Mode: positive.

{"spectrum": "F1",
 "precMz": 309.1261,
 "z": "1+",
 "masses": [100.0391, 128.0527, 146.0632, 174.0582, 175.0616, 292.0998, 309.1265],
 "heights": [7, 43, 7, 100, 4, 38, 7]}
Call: Tentatively benzylpenilloic acid, CC1(C)SC(CNC(=O)Cc2ccccc2)NC1C(=O)O or a related isomer (C15H20N2O3S, [M+H]+). Eluted at 109 s.
Fragment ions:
  m/z 309.1265 C15H21N2O3S+ (precursor)
  m/z 292.0998 C15H18NO3S+ (NH3 lost)
  m/z 174.0582 C7H12NO2S+ (C8H9NO lost)
  m/z 146.0632 C6H12NOS+ (C9H9NO2 lost)
  m/z 128.0527 C6H10NS+ (C9H11NO3 lost)
  m/z 100.0391 C4H6NO2+
Ranked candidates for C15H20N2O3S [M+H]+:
  45% benzylpenilloic acid, CC1(C)SC(CNC(=O)Cc2ccccc2)NC1C(=O)O
  55% other

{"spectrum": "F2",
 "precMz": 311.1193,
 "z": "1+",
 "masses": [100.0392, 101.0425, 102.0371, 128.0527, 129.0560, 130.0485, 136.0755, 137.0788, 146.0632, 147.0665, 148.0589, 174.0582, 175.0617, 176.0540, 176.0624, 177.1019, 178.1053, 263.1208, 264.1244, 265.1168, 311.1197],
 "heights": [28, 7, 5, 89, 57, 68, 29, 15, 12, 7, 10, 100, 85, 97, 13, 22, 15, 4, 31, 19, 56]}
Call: Low-mass fragments fit 136.0755 C8H10NO+, 100.0392 C4H6NO2+. Possible markers: 136.0755 (tyrosine immonium). Formula: undetermined. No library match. Eluted at 178 s.

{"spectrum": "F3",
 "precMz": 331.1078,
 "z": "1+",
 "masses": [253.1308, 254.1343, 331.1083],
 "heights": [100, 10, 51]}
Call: Likely benzylpenilloic acid, CC1(C)SC(CNC(=O)Cc2ccccc2)NC1C(=O)O (C15H20N2O3S, [M+Na]+). Another ion of the same compound would help confirm this. Eluted at 181 s.
Fragment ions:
  m/z 331.1083 C15H20N2NaO3S+ (precursor)
  m/z 253.1308 C14H18N2NaO+ (CH2O2S lost)

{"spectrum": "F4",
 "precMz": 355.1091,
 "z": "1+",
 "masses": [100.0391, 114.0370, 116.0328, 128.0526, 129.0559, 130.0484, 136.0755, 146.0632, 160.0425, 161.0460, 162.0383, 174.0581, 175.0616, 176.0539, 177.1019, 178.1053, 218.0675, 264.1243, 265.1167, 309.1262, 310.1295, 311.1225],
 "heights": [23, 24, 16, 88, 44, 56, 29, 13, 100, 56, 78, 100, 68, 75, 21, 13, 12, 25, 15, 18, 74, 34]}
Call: Low-mass fragments fit 136.0755 C8H10NO+, 100.0391 C4H6NO2+. Possible markers: 136.0755 (tyrosine immonium). Formula: undetermined. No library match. Eluted at 183 s.

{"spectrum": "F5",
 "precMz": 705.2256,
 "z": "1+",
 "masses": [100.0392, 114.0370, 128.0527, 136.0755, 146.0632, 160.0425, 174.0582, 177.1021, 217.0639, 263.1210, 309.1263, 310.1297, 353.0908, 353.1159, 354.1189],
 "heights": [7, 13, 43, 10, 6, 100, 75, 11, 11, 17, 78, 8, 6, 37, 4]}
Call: Ion formula probably C32H41N4O10S2+. Class: Carboxylic acids and derivatives. Eluted at 183 s.
Fragment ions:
  m/z 263.1210 C14H19N2OS+
  m/z 177.1021 C10H13N2O+
  m/z 174.0582 C7H12NO2S+
  m/z 160.0425 C6H10NO2S+
  m/z 146.0632 C6H12NOS+
  m/z 136.0755 C8H10NO+
  m/z 128.0527 C6H10NS+
  m/z 114.0370 C5H8NS+
  m/z 100.0392 C4H6NO2+
Ranked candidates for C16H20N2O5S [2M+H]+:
  30% Benzylpenicilloic acid, CC1(C)SC(C(NC(=O)Cc2ccccc2)C(=O)O)NC1C(=O)O
  70% other

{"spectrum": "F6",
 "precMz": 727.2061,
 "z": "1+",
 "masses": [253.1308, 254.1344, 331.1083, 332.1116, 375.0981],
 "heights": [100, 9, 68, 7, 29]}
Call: Ion formula probably C32H40N4NaO10S2+. Another ion of the same compound would help confirm this. Eluted at 183 s.
Fragment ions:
  m/z 253.1308 C14H18N2NaO+

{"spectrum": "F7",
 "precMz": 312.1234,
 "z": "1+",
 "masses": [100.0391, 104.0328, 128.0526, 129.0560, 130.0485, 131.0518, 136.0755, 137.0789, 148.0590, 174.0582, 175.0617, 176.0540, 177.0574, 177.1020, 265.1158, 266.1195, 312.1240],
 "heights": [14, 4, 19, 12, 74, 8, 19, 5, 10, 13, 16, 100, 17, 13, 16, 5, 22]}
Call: Low-mass fragments fit 136.0755 C8H10NO+, 100.0391 C4H6NO2+. Possible markers: 136.0755 (tyrosine immonium). Formula: undetermined. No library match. Eluted at 184 s.

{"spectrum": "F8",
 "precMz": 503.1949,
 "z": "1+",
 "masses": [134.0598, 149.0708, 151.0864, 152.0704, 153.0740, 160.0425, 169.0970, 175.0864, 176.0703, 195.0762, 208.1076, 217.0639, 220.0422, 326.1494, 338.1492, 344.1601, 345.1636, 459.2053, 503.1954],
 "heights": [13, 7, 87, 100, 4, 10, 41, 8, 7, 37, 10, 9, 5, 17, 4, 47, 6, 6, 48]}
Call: Low-mass fragments fit 169.0970 C8H13N2O2+, 152.0704 C8H10NO2+, 151.0864 C8H11N2O+. Ranked ion formulas (unconfirmed): C24H31N4O6S+ 0.15. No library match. Eluted at 188 s.

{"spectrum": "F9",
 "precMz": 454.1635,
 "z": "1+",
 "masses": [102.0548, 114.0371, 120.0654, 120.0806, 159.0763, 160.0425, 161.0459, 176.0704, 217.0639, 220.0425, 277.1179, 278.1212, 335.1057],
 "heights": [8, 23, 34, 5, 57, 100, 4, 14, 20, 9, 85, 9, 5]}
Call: Ranked ion formulas (unconfirmed): C20H28N3O7S+ 0.70. Top candidate: [M+H]+ of C20H27N3O7S. Under C20H28N3O7S+: fragment formulas: 335.1057 C16H19N2O4S+, 277.1179 C14H17N2O4+, 220.0425 C11H10NO2S+, 176.0704 C10H10NO2+, 160.0425 C6H10NO2S+, 159.0763 C6H11N2O3+, 120.0806 C8H10N+, 120.0654 C4H10NO3+, 114.0371 C5H8NS+, 102.0548 C4H8NO2+. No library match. Eluted at 207 s.

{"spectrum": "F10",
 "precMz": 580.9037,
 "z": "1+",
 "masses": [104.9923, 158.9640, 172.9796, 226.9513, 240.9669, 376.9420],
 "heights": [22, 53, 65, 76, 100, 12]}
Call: Reads as inorganic or metal-containing ion. Eluted at 645 s.

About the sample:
Sample origin: Mus musculus
Acquired on: Q Exactive
Preparation in this study: Culture extracted with methanol-water (1:1), fractionated by C18 reversed-phase chromatography; fractions analysed on Q Exactive, ESI positive, C18 column, sulfadimethoxine internal standard.
Sample metadata: material: primary neuronal culture; method: Q Exactive, C18 reverse phase, ESI positive, data-dependent MS/MS; extract: methanol-water (1:1), C18 fractions
Data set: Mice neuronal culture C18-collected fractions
